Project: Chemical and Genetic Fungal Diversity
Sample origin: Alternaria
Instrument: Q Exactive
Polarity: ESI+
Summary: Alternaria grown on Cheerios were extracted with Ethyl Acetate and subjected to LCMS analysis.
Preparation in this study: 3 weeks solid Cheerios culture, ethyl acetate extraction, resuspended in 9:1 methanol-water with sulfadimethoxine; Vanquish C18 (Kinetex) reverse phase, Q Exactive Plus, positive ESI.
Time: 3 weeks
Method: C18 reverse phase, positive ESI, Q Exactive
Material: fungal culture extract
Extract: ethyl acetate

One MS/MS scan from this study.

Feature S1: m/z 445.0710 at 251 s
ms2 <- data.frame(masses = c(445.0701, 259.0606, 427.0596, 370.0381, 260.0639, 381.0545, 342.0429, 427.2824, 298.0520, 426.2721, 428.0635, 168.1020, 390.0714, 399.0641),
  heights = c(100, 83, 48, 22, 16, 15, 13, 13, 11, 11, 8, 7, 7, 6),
  ann = c("C20H17N2O8S+ precursor", "C14H11O5+ (C6H6N2O3S lost)", "C20H15N2O7S+ (H2O lost)", "C18H12NO6S+ (C2H5NO2 lost)", NA, "C19H13N2O5S+ (CH2O2 + H2O lost)", "C17H12NO5S+ (C3H5NO3 lost)", NA, NA, NA, NA, NA, NA, "C19H15N2O6S+ (CH2O2 lost)"))
Identity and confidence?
Ion formula probably C20H17N2O8S+. A better scan would help confirm this. Confidence 0.77.
